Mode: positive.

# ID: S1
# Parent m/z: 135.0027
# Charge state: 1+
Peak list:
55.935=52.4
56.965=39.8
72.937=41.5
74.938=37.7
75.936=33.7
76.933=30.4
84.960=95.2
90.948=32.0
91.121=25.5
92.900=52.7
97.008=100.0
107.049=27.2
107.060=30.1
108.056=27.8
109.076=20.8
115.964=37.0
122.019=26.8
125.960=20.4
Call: Reads as inorganic or metal-containing ion. (p = 0.65). RT 0.4 min.

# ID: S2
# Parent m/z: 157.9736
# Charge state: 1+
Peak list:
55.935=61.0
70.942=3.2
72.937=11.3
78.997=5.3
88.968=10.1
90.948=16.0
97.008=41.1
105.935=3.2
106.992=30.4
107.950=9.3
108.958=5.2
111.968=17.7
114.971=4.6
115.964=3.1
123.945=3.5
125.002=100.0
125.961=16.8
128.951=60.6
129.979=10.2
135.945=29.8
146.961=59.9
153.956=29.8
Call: Reads as inorganic or metal-containing ion. (p = 0.80). RT 1.4 min.

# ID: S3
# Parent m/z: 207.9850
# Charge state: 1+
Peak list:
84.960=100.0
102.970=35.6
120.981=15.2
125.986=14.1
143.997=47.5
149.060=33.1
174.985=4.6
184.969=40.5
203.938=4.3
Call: Reads as inorganic or metal-containing ion. (p = 0.80). RT 1.5 min.

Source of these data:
Instrument: Q Exactive
Method: Luna 1.6 um C18 Polar
Run type: blank
Project: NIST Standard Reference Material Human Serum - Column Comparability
